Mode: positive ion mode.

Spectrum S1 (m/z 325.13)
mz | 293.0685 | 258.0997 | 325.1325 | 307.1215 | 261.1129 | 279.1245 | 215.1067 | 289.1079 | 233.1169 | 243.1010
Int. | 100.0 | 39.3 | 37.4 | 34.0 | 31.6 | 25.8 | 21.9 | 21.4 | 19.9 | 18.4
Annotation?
Probably not a sample metabolite as such: calcium adduct ion, CaC13H26O5Na+. (p = 0.55). It comes off at 4.1 min.

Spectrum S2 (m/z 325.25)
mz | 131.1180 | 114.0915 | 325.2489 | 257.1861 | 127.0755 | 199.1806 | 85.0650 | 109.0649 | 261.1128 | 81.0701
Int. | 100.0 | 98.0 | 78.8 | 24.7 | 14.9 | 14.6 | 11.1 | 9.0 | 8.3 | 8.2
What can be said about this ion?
Low-mass fragments fit 131.1180 C6H15N2O+, 127.0755 C7H11O2+, 114.0915 C6H12NO+. It comes off at 4.2 min.

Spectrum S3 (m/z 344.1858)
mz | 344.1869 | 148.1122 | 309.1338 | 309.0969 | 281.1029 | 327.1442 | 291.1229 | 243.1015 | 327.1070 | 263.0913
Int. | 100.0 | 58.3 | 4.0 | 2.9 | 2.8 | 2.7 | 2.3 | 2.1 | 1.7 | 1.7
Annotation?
Low-mass fragments fit 148.1122 C10H14N+. It comes off at 4.1 min.

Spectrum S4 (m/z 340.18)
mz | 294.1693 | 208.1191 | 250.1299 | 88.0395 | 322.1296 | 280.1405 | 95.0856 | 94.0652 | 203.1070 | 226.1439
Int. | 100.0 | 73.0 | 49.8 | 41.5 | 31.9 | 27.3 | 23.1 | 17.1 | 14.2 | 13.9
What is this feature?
Probably not a sample metabolite as such: calcium adduct ion, CaC16H30NO4+. (p = 0.51). It comes off at 4.2 min.

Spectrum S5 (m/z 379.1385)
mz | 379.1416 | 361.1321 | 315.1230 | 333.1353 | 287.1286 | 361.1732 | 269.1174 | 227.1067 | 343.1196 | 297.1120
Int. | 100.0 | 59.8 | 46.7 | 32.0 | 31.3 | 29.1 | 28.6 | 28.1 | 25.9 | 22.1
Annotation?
Not annotated. It comes off at 4.1 min.

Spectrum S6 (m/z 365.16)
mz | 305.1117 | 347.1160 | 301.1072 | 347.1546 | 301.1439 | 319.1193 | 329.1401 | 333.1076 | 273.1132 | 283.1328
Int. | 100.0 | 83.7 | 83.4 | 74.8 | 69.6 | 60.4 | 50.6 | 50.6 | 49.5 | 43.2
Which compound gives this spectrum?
No annotation. It comes off at 4.2 min.

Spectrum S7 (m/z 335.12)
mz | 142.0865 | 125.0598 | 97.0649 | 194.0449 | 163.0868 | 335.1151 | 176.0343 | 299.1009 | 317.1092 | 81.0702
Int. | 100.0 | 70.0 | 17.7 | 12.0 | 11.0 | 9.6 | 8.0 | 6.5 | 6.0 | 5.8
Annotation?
Low-mass fragments fit 142.0865 C7H12NO2+, 125.0598 C7H9O2+, 97.0649 C6H9O+. It comes off at 4.1 min.

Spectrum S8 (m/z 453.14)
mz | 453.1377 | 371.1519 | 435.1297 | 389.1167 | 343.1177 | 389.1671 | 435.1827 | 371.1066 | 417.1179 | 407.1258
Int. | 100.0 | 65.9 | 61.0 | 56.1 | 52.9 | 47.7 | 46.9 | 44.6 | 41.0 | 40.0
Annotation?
Reads as metal adduct ion. (p = 0.54). It comes off at 4.1 min.

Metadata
Source given for the study: environmental samples
Mass spectrometer: Q Exactive
Study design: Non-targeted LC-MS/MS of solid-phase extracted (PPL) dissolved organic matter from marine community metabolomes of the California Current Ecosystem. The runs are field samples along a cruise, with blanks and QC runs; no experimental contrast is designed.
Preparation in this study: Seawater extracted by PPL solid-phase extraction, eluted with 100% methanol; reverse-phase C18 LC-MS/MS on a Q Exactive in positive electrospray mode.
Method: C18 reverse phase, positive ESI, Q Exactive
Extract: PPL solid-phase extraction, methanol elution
Material: seawater dissolved organic matter
Latitude and longitude as deposited: 34.85 N, 121.43 W
Project: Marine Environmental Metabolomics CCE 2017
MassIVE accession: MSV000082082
